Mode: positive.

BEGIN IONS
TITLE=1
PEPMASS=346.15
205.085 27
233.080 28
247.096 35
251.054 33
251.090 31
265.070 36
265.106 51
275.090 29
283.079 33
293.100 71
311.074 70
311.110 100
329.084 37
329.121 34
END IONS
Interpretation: No formula scored well. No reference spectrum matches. It comes off at 2.9 min.

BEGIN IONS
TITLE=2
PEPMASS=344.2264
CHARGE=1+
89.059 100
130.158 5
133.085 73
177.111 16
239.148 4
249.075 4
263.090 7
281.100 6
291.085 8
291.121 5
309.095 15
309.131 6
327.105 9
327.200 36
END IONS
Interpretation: Small ions: 133.085 C6H13O3+, 89.059 C4H9O2+. Commonly read as 133.085 (polyethylene glycol unit), 89.059 (polyethylene glycol unit), though other structures fit. No formula scored well. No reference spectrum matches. It comes off at 3.0 min.

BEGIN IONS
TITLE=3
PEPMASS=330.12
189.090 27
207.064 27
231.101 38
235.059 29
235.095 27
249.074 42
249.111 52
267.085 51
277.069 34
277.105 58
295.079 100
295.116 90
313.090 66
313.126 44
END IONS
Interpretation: No formula scored well. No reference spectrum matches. It comes off at 2.9 min.

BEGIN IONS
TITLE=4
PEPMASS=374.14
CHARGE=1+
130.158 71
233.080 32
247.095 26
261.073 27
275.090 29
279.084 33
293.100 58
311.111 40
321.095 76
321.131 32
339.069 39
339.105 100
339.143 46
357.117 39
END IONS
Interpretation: Reads as calcium adduct ion (CaC16H29NO4Cl+). This scan alone may not settle the call. Estimated probability 0.56. It comes off at 3.0 min.

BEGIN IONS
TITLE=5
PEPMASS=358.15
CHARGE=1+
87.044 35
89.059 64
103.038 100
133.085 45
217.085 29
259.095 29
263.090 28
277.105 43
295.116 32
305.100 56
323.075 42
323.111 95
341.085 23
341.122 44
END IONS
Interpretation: Likely metal adduct ion. Estimated probability 0.61. It comes off at 3.1 min.

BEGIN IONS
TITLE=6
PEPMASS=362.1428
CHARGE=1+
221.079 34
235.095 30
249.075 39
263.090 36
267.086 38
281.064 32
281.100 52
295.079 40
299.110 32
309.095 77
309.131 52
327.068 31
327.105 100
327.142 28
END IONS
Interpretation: No formula scored well. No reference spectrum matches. It comes off at 3.1 min.

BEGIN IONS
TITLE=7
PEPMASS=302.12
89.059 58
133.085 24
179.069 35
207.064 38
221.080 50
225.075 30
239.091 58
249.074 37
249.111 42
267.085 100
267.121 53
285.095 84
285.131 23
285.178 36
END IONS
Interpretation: Small ions: 133.085 C6H13O3+, 89.059 C4H9O2+. Commonly read as 133.085 (polyethylene glycol unit), 89.059 (polyethylene glycol unit), though other structures fit. No formula scored well. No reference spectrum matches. It comes off at 2.9 min.

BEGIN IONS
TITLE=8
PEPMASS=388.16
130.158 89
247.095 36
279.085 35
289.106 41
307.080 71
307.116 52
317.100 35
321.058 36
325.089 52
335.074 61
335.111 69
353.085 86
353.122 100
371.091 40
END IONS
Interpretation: Small ions: 130.158 C8H20N+. No formula scored well. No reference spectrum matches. It comes off at 2.9 min.

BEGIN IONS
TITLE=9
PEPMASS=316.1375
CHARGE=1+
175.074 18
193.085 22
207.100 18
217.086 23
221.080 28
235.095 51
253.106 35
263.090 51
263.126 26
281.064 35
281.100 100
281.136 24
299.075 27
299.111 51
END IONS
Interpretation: No formula scored well. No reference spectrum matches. It comes off at 2.9 min.

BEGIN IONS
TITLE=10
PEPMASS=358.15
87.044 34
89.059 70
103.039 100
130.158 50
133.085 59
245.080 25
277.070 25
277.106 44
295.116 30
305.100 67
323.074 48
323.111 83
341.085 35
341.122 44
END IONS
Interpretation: Likely metal adduct ion. Estimated probability 0.61. It comes off at 3.0 min.

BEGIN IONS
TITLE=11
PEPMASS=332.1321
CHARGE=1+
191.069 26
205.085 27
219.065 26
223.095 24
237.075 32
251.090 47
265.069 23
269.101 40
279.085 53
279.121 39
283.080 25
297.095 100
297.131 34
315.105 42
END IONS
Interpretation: No formula scored well. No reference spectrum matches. It comes off at 3.0 min.

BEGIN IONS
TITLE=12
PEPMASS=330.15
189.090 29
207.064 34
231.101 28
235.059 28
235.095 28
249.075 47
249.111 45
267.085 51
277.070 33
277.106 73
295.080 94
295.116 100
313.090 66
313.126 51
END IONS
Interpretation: No formula scored well. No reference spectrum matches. It comes off at 2.9 min.

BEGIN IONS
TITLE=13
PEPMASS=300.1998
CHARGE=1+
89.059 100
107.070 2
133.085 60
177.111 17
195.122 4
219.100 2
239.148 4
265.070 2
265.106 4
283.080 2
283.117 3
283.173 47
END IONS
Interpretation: Small ions: 89.059 C4H9O2+. Commonly read as 89.059 (polyethylene glycol unit), though other structures fit. No formula scored well. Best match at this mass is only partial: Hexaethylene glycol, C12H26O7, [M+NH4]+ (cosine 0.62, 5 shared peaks). It comes off at 2.8 min.

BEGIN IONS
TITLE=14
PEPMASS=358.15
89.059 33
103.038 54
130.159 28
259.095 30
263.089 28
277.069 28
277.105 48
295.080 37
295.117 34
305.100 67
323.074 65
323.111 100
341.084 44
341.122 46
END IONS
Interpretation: Likely metal adduct ion. Estimated probability 0.61. It comes off at 2.9 min.

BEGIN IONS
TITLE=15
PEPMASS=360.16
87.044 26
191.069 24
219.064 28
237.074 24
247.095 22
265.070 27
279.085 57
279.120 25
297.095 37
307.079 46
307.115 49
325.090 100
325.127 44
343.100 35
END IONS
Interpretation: Small ions: 87.044 C4H7O2+. No formula scored well. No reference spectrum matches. It comes off at 2.8 min.

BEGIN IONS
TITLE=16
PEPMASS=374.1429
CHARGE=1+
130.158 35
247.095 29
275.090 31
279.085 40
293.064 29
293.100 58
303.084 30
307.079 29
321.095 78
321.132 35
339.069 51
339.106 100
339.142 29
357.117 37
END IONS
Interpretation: Small ions: 130.158 C8H20N+. No formula scored well. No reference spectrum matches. It comes off at 2.9 min.

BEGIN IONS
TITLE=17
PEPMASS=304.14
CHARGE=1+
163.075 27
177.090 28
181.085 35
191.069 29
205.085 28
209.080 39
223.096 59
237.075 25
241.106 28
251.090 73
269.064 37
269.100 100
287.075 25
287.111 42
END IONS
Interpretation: No formula scored well. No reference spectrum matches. It comes off at 2.9 min.

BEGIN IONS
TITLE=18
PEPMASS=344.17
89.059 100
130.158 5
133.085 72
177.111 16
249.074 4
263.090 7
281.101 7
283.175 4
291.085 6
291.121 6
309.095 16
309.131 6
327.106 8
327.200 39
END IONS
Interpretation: Small ions: 133.085 C6H13O3+, 89.059 C4H9O2+. Commonly read as 133.085 (polyethylene glycol unit), 89.059 (polyethylene glycol unit), though other structures fit. No formula scored well. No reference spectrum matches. It comes off at 3.0 min.

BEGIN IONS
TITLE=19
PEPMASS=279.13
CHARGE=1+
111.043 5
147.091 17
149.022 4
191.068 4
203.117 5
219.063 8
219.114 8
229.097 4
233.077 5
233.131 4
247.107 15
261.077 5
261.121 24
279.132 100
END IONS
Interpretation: Reads as calcium adduct ion (CaC8H23N4O4+). Estimated probability 0.57. It comes off at 3.0 min.

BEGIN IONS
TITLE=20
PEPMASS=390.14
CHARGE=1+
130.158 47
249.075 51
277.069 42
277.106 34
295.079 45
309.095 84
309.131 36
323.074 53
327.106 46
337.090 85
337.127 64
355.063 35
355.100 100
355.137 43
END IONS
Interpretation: Likely metal adduct ion. Estimated probability 0.64. It comes off at 2.9 min.

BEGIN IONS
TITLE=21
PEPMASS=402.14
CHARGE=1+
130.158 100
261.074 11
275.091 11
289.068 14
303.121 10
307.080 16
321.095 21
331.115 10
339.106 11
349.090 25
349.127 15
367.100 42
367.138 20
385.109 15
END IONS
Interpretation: Likely metal adduct ion. Estimated probability 0.52. It comes off at 3.0 min.

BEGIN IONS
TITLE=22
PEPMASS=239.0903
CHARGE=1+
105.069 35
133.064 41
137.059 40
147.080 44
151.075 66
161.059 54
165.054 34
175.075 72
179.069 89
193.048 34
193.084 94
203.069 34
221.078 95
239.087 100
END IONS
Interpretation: Small ions: 105.069 C8H9+. No formula scored well. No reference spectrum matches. It comes off at 3.0 min.

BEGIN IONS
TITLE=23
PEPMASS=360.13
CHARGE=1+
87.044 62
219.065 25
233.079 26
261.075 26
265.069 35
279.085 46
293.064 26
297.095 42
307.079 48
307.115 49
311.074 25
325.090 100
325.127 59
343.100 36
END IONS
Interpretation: Small ions: 87.044 C4H7O2+. No formula scored well. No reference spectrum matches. It comes off at 3.0 min.

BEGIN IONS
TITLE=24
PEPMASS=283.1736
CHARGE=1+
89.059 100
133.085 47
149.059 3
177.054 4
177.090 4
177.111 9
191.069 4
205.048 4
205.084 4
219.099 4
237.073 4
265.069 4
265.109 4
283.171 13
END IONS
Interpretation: Small ions: 133.085 C6H13O3+, 89.059 C4H9O2+. Commonly read as 133.085 (polyethylene glycol unit), 89.059 (polyethylene glycol unit), though other structures fit. No formula scored well. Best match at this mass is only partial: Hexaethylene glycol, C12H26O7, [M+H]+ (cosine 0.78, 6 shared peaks). It comes off at 2.9 min.

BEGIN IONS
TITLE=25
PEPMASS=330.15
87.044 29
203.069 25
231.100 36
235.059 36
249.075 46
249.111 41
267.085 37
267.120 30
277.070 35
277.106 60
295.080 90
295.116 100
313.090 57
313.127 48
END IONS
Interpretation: Small ions: 87.044 C4H7O2+. No formula scored well. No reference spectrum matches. It comes off at 3.0 min.

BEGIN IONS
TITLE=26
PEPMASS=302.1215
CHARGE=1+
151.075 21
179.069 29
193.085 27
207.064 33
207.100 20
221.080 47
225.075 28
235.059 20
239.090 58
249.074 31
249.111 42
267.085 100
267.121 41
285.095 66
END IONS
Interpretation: No formula scored well. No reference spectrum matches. It comes off at 3.0 min.

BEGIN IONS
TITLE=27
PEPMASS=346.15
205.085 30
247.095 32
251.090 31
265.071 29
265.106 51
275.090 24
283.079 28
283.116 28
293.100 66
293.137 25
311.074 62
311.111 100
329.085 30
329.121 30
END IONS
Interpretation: No formula scored well. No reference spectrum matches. It comes off at 3.0 min.

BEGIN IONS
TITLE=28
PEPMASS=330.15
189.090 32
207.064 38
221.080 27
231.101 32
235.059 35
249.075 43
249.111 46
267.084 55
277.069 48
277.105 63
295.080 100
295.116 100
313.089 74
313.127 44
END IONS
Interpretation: No formula scored well. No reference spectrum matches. It comes off at 2.8 min.

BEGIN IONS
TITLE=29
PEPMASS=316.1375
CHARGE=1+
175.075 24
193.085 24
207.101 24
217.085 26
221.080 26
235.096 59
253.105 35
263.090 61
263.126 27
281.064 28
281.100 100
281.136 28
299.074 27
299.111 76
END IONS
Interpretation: No formula scored well. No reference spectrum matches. It comes off at 3.0 min.

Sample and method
Source given for the study: environmental samples
MS platform: Q Exactive
Material: soil dissolved organic matter
Extract: solid phase extraction (PPL), methanol
Method: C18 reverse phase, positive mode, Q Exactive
Study: Soil DOM
Tags: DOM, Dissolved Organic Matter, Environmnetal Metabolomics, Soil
